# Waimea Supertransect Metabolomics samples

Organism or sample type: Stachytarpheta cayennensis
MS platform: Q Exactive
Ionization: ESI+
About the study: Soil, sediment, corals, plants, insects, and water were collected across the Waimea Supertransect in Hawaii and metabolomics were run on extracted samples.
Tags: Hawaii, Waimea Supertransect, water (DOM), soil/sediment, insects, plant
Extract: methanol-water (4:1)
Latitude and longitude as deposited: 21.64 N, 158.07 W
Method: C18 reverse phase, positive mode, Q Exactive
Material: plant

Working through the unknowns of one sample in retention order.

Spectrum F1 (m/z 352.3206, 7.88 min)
95.0859 <1.00> <C7H11+>
81.0704 <1.00> <C6H9+>
335.2940 <0.77> <C22H39O2+ (loss of NH3)>
109.1014 <0.46> <C8H13+>
123.1169 <0.23> <C9H15+>
137.1321 <0.22> <C10H17+>
97.1016 <0.17> <C7H13+>
317.2841 <0.17> <C22H37O+ (loss of H2O + NH3)>
83.0862 <0.15> <C6H11+>
161.1324 <0.13> <C12H17+ (loss of C10H25NO2)>
121.1015 <0.12> <C9H13+>
79.0548 <0.12> <C6H7+>
352.3198 <0.10> <C22H42NO2+ (precursor)>
135.1167 <0.10> <C10H15+>
Interpretation: Tentatively the lipid FA 22:3 (C22H38O2, [M+NH4]+).

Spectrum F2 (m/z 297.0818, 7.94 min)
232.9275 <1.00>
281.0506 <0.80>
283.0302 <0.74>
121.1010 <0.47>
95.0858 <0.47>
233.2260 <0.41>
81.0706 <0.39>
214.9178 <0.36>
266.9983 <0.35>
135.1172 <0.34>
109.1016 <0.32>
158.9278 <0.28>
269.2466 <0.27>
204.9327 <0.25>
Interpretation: Small ions: 95.0858 C7H11+, 81.0706 C6H9+.

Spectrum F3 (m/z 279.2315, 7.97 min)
95.0859 <1.00> <C7H11+ (loss of C11H20O2)>
81.0704 <0.95> <C6H9+ (loss of C12H22O2)>
109.1014 <0.40> <C8H13+ (loss of C10H18O2)>
279.2319 <0.36> <C18H31O2+ (precursor)>
135.1165 <0.28> <C10H15+ (loss of C8H16O2)>
121.1013 <0.28> <C9H13+ (loss of C9H18O2)>
93.0703 <0.27> <C7H9+ (loss of C11H22O2)>
123.1169 <0.18> <C9H15+ (loss of C9H16O2)>
107.0857 <0.18> <C8H11+ (loss of C10H20O2)>
163.1115 <0.17> <C11H15O+ (loss of C7H16O)>
79.0547 <0.17> <C6H7+>
159.1165 <0.17>
243.2103 <0.17> <C18H27+ (loss of 2 H2O)>
131.0855 <0.14> <C10H11+ (loss of C8H20O2)>
Interpretation: Likely the lipid FA 18:3 (C18H30O2, [M+H]+).

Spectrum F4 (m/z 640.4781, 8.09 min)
123.0806 <1.00> <C8H11O+>
167.1065 <0.71> <C10H15O2+>
149.0960 <0.57> <C10H13O+>
81.0340 <0.45> <C5H5O+>
93.0703 <0.30> <C7H9+>
107.0858 <0.26> <C8H11+>
131.0856 <0.25> <C10H11+>
121.1013 <0.25> <C9H13+>
105.0702 <0.17> <C8H9+>
79.0548 <0.16> <C6H7+>
91.0546 <0.14> <C7H7+>
81.0704 <0.13> <C6H9+>
227.2368 <0.13> <C15H31O+>
95.0860 <0.12> <C7H11+>
Interpretation: C36H66NO8+; most likely C36H62O8 as [M+NH4]+. No structure assigned. Another ion of the same compound would help confirm this.

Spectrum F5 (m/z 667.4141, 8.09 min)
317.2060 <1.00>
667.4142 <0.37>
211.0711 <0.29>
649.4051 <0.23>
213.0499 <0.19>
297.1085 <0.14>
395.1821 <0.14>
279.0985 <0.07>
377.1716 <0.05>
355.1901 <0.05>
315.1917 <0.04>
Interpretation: Mass differences fit H2O to 649.4051.

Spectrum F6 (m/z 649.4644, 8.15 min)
361.2344 <1.00> <C20H34NaO4+>
649.4641 <0.74> <C36H66NaO8+ (precursor)>
311.2182 <0.35>
261.1458 <0.18> <C14H22NaO3+>
379.2440 <0.09>
343.2223 <0.04>
445.2506 <0.03>
522.2959 <0.03>
507.9358 <0.02>
Interpretation: Tentatively CCCCCC(O)C=CC1C(O)CC(O)C1CCCCCCC(=O)OCC(CO)OC(=O)CCCCCCCCCC(C)C or a related isomer (C36H66O8, [M+Na]+). Class: Fatty Acyls.

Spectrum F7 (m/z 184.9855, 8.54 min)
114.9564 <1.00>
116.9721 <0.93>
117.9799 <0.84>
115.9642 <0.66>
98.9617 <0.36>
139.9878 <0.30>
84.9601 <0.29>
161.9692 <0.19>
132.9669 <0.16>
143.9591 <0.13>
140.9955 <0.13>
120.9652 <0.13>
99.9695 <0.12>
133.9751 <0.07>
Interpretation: Reads as inorganic or metal-containing ion.

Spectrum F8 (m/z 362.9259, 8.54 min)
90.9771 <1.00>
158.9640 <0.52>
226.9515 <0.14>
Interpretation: Probably not a sample metabolite as such: salt cluster ion, C5H5O10Na6+.

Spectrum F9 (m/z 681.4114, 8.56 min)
681.4115 <1.00> <C42H58NaO6+ (precursor)>
527.3124 <0.20> <C33H44NaO4+ (loss of C9H14O2)>
603.3792 <0.13> <C40H52NaO3+ (loss of C2H6O3)>
109.1017 <0.09> <C8H13+>
621.3954 <0.06> <C42H53O4+ (loss of H5NaO2)>
663.3992 <0.05>
449.2795 <0.05>
509.3024 <0.05> <C33H42NaO3+ (loss of C9H16O3)>
119.0861 <0.04> <C9H11+>
467.2941 <0.04>
589.3526 <0.03>
145.1012 <0.03> <C11H13+>
157.1017 <0.02> <C12H13+>
149.0950 <0.02>
Interpretation: Tentatively Fucoxanthin, CC(=O)OC1CC(C)(C)C(=C=CC(C)=CC=CC(C)=CC=CC=C(C)C=CC=C(C)C(=O)CC23OC2(C)CC(O)CC3(C)C)C(C)(O)C1 (C42H58O6, [M+Na]+). Class: Prenol lipids.
Possible structures for C42H58O6 [M+Na]+ (probability): Fucoxanthin, CC(=O)OC1CC(C)(C)C(=C=CC(C)=CC=CC(C)=CC=CC=C(C)C=CC=C(C)C(=O)CC23OC2(C)CC(O)CC3(C)C)C(C)(O)C1: 62% | other: 38%

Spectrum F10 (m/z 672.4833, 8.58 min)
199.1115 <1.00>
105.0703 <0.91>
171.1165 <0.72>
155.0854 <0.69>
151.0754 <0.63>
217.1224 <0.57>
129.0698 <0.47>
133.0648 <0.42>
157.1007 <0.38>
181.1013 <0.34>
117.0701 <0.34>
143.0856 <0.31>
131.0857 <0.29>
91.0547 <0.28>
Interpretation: Tentative formulas, best first: C40H66NO7+, score 0.73. If right, neutral C40H65NO7, [M+H]+. Under C40H66NO7+: peaks explained: 217.1224 C14H17O2+, 199.1115 C14H15O+, 181.1013 C14H13+, 171.1165 C13H15+, 157.1007 C12H13+, 155.0854 C12H11+, 151.0754 C9H11O2+, 143.0856 C11H11+, 133.0648 C9H9O+, 131.0857 C10H11+, 129.0698 C10H9+, 117.0701 C9H9+, 105.0703 C8H9+, 91.0547 C7H7+.

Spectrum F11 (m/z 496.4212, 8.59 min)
89.0602 <1.00>
455.3145 <0.37>
133.0859 <0.31>
85.1017 <0.24> <C6H13+>
283.1754 <0.13> <C12H27O7+>
177.1122 <0.11>
479.3911 <0.07>
275.2770 <0.06>
294.3160 <0.06>
299.9966 <0.05>
325.2124 <0.05>
171.9617 <0.05>
Interpretation: Tentatively 3,6,9,12,15,18-Hexaoxadotriacontan-1-ol, CCCCCCCCCCCCCCOCCOCCOCCOCCOCCOCCO or a related isomer (C26H54O7, [M+NH4]+). Class: Organooxygen compounds.
Possible structures for C26H54O7 [M+NH4]+ (probability): 3,6,9,12,15,18-Hexaoxadotriacontan-1-ol, CCCCCCCCCCCCCCOCCOCCOCCOCCOCCOCCO: 54% | other: 46%

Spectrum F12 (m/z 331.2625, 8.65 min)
331.2624 <1.00> <C22H35O2+ (precursor)>
81.0704 <0.42> <C6H9+>
95.0860 <0.41> <C7H11+>
119.0857 <0.32> <C9H11+>
161.1324 <0.31> <C12H17+ (loss of C10H18O2)>
133.1011 <0.30> <C10H13+ (loss of C12H22O2)>
121.1013 <0.26> <C9H13+>
105.0701 <0.26> <C8H9+>
93.0703 <0.24> <C7H9+>
135.1168 <0.24> <C10H15+ (loss of C12H20O2)>
147.1167 <0.24> <C11H15+ (loss of C11H20O2)>
175.1478 <0.23> <C13H19+ (loss of C9H16O2)>
109.1015 <0.23> <C8H13+>
107.0858 <0.21> <C8H11+>
Interpretation: Tentatively the lipid FA 22:4;O (C22H36O3, [M+H-H2O]+).

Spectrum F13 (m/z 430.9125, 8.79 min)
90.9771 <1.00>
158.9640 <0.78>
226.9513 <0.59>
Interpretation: Probably not a sample metabolite as such: salt cluster ion, C6H6O12Na7+.

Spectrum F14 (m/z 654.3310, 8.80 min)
581.2422 <1.00> <C29H43O8P2+ (loss of C4H11N)>
637.3047 <0.60> <C33H51O8P2+ (loss of NH3)>
525.1797 <0.49> <C25H35O8P2+ (loss of C8H19N)>
337.0234 <0.35> <C11H15O8P2+>
147.1168 <0.19> <C11H15+>
469.1172 <0.15> <C21H27O8P2+ (loss of C12H27N)>
393.0857 <0.13> <C15H23O8P2+>
83.0497 <0.09> <C5H7O+>
239.0464 <0.06> <C11H12O4P+>
141.0697 <0.04>
159.0803 <0.03>
91.0545 <0.03>
413.0539 <0.03>
175.0155 <0.02>
Interpretation: Tentatively CC(C)(C)c1ccc(OP2(=O)OCC3(CO2)COP(=O)(Oc2ccc(C(C)(C)C)cc2C(C)(C)C)OC3)c(C(C)(C)C)c1 (C33H50O8P2, [M+NH4]+). Class: Organic phosphoric acids and derivatives.
Possible structures for C33H50O8P2 [M+NH4]+ (probability): CC(C)(C)c1ccc(OP2(=O)OCC3(CO2)COP(=O)(Oc2ccc(C(C)(C)C)cc2C(C)(C)C)OC3)c(C(C)(C)C)c1: 66% | other: 34%

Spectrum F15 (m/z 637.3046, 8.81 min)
581.2424 <1.00> <C29H43O8P2+ (loss of C4H8)>
525.1797 <0.60> <C25H35O8P2+ (loss of C8H16)>
337.0233 <0.50> <C11H15O8P2+>
147.1167 <0.28> <C11H15+>
469.1171 <0.17> <C21H27O8P2+ (loss of C12H24)>
393.0859 <0.17> <C15H23O8P2+>
83.0496 <0.14> <C5H7O+>
637.3038 <0.13> <C33H51O8P2+ (precursor)>
239.0464 <0.09> <C11H12O4P+>
141.0693 <0.05> <C11H9+>
227.0470 <0.05> <C10H12O4P+>
91.0546 <0.05> <C7H7+>
159.0805 <0.05> <C11H11O+>
105.0701 <0.03>
Interpretation: Tentatively CC(C)(C)c1ccc(OP2(=O)OCC3(CO2)COP(=O)(Oc2ccc(C(C)(C)C)cc2C(C)(C)C)OC3)c(C(C)(C)C)c1 (C33H50O8P2, [M+H]+).
Possible structures for C33H50O8P2 [M+H]+ (probability): CC(C)(C)c1ccc(OP2(=O)OCC3(CO2)COP(=O)(Oc2ccc(C(C)(C)C)cc2C(C)(C)C)OC3)c(C(C)(C)C)c1: 64% | other: 36%
